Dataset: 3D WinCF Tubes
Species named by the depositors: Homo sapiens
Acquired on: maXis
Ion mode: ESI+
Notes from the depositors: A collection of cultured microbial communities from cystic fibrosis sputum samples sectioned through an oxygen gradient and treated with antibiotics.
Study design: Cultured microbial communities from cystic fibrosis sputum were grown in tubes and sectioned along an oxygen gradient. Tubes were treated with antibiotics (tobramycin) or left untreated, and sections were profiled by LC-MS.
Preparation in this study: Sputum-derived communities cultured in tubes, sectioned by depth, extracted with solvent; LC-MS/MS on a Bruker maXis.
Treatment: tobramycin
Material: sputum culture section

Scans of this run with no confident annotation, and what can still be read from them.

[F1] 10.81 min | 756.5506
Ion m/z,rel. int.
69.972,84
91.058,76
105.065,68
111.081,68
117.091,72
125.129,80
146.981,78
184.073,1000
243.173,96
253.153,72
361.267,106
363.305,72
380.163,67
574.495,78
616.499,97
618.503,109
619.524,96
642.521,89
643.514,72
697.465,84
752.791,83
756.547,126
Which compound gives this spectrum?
Likely the lipid PC 34:3 (C42H78NO8P, [M+H]+).
Assigned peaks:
756.547 = C42H79NO8P+ precursor
642.521 = C37H73NO5P+
616.499 = C35H71NO5P+
363.305 = C27H39+
243.173 = C17H23O+
117.091 = C6H13O2+
111.081 = C7H11O+

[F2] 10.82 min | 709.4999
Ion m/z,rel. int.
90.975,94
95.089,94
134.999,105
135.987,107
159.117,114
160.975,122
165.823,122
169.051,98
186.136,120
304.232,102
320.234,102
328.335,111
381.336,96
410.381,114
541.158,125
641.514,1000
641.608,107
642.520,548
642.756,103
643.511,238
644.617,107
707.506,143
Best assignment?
Small ions: 159.117 C12H15+.

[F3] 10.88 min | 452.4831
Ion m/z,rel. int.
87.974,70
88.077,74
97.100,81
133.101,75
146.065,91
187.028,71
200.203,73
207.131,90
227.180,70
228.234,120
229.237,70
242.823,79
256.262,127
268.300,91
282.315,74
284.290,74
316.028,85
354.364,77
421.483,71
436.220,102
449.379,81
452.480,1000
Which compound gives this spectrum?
Best ion formula, uncertain: C30H62NO+. A better scan would help confirm this.

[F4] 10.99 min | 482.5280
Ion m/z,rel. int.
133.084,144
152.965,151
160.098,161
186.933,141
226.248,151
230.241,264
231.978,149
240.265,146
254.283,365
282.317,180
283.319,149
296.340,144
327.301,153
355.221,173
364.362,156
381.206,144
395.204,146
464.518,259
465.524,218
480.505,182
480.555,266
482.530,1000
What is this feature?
Composition C32H68NO+; not identified further. A better scan would help confirm this. Much of the strong signal is not assigned to this ion.

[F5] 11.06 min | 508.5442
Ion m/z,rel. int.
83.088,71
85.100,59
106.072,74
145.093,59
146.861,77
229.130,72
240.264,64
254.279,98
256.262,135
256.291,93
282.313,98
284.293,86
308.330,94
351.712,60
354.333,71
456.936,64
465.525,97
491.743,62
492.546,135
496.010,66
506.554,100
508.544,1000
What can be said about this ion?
Best ion formula, uncertain: C34H70NO+.

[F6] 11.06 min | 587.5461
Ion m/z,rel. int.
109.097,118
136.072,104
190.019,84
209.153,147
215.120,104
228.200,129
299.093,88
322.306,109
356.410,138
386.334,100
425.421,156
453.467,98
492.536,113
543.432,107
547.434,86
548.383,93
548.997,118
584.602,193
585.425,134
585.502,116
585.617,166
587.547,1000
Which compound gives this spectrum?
Best ion formula, uncertain: C36H72N2NaO2+. This ion alone may not settle the call.

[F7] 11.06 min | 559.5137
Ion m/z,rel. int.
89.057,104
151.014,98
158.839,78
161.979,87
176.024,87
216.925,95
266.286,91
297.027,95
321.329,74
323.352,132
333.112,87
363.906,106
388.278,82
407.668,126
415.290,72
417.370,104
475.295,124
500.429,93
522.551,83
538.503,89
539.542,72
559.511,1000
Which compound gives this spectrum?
Best ion formula, uncertain: C34H68N2NaO2+. This ion alone may not settle the call.

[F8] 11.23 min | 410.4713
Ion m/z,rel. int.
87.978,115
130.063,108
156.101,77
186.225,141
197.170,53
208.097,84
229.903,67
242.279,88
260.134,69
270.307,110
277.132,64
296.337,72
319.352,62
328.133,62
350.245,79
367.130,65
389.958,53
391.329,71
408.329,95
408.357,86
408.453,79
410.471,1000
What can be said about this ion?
Best ion formula, uncertain: C28H60N+. A better scan would help confirm this.

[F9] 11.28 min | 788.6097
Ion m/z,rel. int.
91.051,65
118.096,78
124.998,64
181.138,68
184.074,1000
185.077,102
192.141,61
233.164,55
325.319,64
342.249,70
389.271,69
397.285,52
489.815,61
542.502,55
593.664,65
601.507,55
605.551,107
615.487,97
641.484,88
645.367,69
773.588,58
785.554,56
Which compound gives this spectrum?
Tentatively the lipid PC 36:1 (C44H86NO8P, [M+H]+).
Assigned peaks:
605.551 = C39H73O4+
124.998 = C2H6O4P+

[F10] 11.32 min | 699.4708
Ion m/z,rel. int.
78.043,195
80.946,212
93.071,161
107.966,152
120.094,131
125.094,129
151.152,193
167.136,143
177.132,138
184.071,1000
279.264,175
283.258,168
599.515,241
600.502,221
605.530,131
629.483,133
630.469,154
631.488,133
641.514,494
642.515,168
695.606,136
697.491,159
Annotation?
Best ion formula, uncertain: C37H68N2O8P+.

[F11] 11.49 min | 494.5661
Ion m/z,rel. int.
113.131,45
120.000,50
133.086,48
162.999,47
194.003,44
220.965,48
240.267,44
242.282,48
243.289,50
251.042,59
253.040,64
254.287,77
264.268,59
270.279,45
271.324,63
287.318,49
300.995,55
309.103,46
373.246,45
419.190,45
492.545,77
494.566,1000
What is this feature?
Best ion formula, uncertain: C34H72N+. A better scan would help confirm this.

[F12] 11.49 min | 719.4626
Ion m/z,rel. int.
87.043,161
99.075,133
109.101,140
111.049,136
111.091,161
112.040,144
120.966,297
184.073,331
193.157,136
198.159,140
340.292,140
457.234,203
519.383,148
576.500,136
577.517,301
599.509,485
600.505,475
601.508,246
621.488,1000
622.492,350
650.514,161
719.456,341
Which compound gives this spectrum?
Neutral losses: H3PO4 to 621.488. Small ions: 112.040 C5H6NO2+, 111.091 C6H11N2+, 109.101 C8H13+, 87.043 C4H7O2+.

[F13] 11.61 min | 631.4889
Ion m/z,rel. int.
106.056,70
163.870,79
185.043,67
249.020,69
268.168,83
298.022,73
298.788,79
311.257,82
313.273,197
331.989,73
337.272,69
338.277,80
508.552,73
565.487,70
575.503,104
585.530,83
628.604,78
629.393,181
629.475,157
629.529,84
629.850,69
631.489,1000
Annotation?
Best ion formula, uncertain: C39H67O6+. A better scan would help confirm this.

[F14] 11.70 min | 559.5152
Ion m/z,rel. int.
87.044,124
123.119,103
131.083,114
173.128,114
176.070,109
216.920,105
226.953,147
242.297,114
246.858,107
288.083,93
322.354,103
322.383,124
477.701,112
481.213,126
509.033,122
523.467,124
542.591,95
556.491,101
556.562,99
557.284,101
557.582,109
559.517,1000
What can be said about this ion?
Best ion formula, uncertain: C34H68N2NaO2+. This ion alone may not settle the call.

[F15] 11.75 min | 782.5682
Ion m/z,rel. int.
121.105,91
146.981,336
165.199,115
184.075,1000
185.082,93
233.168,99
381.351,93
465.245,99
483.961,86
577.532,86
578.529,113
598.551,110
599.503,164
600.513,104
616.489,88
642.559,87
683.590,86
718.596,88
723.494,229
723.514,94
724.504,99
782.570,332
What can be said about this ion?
Likely formula C44H80NO8P ([M+H]+, ion C44H81NO8P+). Likely class: Glycerophospholipids.
Assigned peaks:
782.570 = C44H81NO8P+ precursor
723.494 = C41H72O8P+ (loss of C3H9N)
616.489 = C38H66NO5+
599.503 = C39H67O4+
381.351 = C28H45+

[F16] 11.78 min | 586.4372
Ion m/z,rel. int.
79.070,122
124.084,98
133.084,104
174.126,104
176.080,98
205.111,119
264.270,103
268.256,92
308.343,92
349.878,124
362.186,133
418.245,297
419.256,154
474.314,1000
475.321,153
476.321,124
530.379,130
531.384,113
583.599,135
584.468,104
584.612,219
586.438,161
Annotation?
Best ion formula, uncertain: C38H56N3O2+. A better scan would help confirm this.
Assigned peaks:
586.438 = C38H56N3O2+ precursor
474.314 = C30H40N3O2+
418.245 = C26H32N3O2+
362.186 = C22H24N3O2+
176.080 = C9H10N3O+
174.126 = C12H16N+

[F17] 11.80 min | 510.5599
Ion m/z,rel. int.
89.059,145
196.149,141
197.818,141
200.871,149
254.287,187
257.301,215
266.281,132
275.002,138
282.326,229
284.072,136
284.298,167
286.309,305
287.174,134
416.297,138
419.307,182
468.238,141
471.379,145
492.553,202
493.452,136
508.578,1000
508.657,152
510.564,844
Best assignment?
Best ion formula, uncertain: C34H72NO+. Much of the strong signal is not assigned to this ion.

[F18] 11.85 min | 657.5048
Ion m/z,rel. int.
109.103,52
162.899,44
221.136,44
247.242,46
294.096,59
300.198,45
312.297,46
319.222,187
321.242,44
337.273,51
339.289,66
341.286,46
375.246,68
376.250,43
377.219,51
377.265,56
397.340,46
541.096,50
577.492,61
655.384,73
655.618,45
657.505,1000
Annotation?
Best ion formula, uncertain: C39H70NaO6+. This ion alone may not settle the call.

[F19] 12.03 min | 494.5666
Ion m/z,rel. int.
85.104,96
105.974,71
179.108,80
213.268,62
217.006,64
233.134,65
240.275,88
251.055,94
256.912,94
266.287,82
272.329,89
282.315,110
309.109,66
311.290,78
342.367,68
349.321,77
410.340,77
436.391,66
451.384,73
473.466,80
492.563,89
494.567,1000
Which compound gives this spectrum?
Best ion formula, uncertain: C34H72N+.

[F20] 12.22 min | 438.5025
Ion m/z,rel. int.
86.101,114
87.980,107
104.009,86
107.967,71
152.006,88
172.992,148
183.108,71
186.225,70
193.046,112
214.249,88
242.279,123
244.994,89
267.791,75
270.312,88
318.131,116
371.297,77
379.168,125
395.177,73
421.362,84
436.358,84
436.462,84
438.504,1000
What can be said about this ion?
Best ion formula, uncertain: C30H64N+. A better scan would help confirm this.

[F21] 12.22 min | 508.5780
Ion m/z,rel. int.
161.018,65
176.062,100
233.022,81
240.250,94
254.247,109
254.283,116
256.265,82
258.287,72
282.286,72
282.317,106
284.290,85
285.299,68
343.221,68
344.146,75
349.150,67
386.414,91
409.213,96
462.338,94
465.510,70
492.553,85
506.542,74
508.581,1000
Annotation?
Best ion formula, uncertain: C35H74N+. A better scan would help confirm this.

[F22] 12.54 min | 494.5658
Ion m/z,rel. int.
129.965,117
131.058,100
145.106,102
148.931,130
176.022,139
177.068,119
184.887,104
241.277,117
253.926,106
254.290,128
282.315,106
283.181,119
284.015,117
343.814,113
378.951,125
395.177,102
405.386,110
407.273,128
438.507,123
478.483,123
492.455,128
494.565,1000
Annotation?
Best ion formula, uncertain: C34H72N+. Much of the strong signal is not assigned to this ion.
